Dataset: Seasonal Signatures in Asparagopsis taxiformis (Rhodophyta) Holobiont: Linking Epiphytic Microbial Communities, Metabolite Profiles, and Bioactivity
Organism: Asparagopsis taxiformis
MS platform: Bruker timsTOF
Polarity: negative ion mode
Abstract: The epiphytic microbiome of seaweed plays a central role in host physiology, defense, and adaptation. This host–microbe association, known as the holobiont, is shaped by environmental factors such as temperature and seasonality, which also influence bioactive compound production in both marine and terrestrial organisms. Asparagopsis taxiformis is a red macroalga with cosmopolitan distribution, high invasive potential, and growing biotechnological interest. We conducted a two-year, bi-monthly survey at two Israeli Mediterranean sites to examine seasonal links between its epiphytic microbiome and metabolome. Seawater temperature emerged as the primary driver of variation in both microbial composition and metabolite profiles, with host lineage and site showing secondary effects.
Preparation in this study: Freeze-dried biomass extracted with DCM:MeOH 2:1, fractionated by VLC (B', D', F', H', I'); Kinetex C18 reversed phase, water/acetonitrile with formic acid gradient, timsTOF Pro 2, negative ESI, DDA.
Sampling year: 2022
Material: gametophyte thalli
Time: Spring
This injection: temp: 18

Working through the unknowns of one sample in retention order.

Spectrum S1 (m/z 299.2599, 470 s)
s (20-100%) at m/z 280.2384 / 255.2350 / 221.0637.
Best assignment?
The ion is C18H35O3-. A better scan would help confirm this. The spectrum may be mixed.

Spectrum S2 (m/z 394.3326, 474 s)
m (5-20%) at m/z 350.3419 [C23H44NO- (CO2 lost)] / 297.2428 [C18H33O3- (C6H11N lost)].
s (20-100%) at m/z 394.3342 [C24H44NO3- (precursor)] / 130.0872 [C6H12NO2-].
Which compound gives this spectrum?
A weak lead: FA 18:1 amide of leucine, C24H45NO3, [M-H]-.

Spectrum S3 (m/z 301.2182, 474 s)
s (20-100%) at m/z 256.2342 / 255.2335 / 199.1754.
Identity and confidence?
Best ion formula, uncertain: C20H29O2-. A better scan would help confirm this.

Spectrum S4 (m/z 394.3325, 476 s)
m (5-20%) at m/z 350.3457 / 349.2285 / 297.2474 [C21H31N-•] / 131.0913 / 112.0724.
s (20-100%) at m/z 394.3288 [C24H44NO3- (precursor)] / 130.0870 [C6H12NO2-].
What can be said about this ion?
A weak lead: FA 18:1 amide of leucine, C24H45NO3, [M-H]-. A better scan would help confirm this.

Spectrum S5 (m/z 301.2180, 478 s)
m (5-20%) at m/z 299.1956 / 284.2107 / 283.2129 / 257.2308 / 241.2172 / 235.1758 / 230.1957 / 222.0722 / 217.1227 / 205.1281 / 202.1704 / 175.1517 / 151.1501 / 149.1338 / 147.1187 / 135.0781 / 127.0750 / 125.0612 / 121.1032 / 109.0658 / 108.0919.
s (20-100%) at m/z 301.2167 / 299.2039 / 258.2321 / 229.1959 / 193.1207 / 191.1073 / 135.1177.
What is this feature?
Best ion formula, uncertain: C20H29O2-.

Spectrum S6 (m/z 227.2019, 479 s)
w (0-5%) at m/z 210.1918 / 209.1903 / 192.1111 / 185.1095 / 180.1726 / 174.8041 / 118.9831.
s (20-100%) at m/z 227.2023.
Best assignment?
Best ion formula, uncertain: C14H27O2-.

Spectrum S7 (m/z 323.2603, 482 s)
s (20-100%) at m/z 323.2579 [C20H35O3- (precursor)] / 305.2498 [C20H33O2- (H2O lost)] / 277.2186 [C18H29O2- (C2H6O lost)] / 227.2001.
What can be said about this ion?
Best ion formula, uncertain: C20H35O3-.

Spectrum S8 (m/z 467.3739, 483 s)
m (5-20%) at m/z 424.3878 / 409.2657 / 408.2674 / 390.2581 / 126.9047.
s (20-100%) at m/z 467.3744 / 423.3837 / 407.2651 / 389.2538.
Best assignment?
Best ion formula, uncertain: C28H51O5-.

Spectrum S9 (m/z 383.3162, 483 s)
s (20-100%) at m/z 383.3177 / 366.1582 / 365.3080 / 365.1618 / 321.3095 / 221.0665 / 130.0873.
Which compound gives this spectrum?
Likely formula C23H44O4 ([M-H]-, ion C23H43O4-). Some main peaks are unassigned, so the spectrum may be mixed.

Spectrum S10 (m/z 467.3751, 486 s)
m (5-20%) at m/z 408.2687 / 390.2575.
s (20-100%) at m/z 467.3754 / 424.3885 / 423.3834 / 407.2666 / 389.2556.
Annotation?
Best ion formula, uncertain: C28H51O5-.

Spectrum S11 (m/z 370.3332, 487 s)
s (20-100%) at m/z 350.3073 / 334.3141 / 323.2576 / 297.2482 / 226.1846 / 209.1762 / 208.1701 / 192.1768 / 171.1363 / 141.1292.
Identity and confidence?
Best ion formula, uncertain: C22H44NO3-. Some main peaks are unassigned, so the spectrum may be mixed.

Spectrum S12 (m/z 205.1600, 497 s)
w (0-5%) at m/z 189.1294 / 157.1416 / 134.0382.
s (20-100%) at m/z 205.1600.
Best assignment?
Likely formula C14H22O ([M-H]-, ion C14H21O-).

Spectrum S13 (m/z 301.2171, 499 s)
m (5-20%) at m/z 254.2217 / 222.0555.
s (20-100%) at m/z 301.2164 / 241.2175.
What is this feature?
Best ion formula, uncertain: C20H29O2-.

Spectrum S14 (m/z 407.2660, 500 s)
m (5-20%) at m/z 391.2527 / 142.0955.
s (20-100%) at m/z 407.2698 [C20H39O8- (precursor)] / 390.2581 / 389.2547 [C20H37O7- (H2O lost)].
Best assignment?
Best ion formula, uncertain: C20H39O8-. A better scan would help confirm this.

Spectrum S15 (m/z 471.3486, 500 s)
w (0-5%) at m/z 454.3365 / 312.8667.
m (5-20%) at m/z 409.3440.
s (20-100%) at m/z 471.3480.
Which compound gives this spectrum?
The ion is C30H47O4-. A better scan would help confirm this.

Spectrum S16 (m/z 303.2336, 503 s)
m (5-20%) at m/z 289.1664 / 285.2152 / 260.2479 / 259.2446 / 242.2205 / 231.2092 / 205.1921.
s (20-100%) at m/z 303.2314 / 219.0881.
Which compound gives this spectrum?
The ion is C20H31O2-. A better scan would help confirm this.
